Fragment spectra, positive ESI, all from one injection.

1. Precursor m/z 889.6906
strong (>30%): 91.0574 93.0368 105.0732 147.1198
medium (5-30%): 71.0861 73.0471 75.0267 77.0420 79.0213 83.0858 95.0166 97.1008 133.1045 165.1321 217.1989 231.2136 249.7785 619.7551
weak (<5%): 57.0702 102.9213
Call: By mass alone: 97.1008 C7H13+, 83.0858 C6H11+, 71.0861 C5H11+. RT = 285 s

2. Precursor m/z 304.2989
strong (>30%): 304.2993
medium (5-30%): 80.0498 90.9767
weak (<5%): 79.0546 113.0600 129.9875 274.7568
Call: Ion formula probably C21H38N+. This scan alone may not settle the call. RT = 287 s

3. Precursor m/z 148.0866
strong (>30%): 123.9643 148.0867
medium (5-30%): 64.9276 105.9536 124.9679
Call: Ion formula probably C8H10N3+. May be an in-source fragment. Some main peaks are unassigned, so the spectrum may be mixed. RT = 292 s

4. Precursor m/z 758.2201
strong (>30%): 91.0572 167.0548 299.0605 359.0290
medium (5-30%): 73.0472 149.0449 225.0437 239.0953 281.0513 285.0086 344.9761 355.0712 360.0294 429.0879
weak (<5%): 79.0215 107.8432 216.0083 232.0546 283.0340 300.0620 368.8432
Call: Reads as siloxane background ion. (p = 0.95). RT = 293 s

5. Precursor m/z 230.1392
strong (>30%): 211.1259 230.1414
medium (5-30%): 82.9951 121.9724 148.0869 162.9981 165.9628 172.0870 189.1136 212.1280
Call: Ion formula probably C12H16N5+. Another ion of the same compound would help confirm this. RT = 304 s

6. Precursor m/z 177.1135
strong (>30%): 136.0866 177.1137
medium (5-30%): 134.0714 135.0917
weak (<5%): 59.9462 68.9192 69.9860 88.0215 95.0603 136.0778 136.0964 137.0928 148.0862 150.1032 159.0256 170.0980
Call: Ion formula probably C9H13N4+. (p = 0.88). RT = 305 s.
Peak formulas, by exact mass: 95.0603: C5H7N2+ (C4H6N2 lost); 134.0714: C7H8N3+ (C2H5N lost); 135.0917: C8H11N2+ (CH2N2 lost); 136.0866: C7H10N3+ (C2H3N lost); 148.0862: C8H10N3+ (CH3N lost); 150.1032: C8H12N3+ (HCN lost); 177.1137: precursor

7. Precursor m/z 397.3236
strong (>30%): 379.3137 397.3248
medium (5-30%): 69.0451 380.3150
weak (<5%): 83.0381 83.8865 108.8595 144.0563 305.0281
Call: Mass differences fit H2O to 379.3137. By mass alone: 69.0451 C3H5N2+. Candidate ion formulas, none certain: C23H45N2OS+ (55% of fragment height). RT = 306 s

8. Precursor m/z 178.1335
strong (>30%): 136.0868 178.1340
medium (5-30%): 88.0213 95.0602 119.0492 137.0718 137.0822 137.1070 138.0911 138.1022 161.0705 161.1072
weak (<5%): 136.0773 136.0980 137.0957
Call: Ion formula probably C10H16N3+. (p = 0.78). RT = 308 s.
Peak formulas, by exact mass: 95.0602: C5H7N2+ (C5H9N lost); 136.0868: C7H10N3+ (C3H6 lost); 137.0957: C7H11N3+•; 137.1070: C8H13N2+ (C2H3N lost); 138.1022: C7H12N3+ (C3H4 lost); 161.1072: C10H13N2+ (NH3 lost); 178.1340: precursor

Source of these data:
MS platform: Q Exactive
Study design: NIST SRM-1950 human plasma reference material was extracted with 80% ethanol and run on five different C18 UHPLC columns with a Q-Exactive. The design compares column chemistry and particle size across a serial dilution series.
Sample: method: Kinetex 1.3 um C18; run type: blank
Project: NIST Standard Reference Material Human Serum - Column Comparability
Tags: GNPS, NIST, Serum, Chromatography
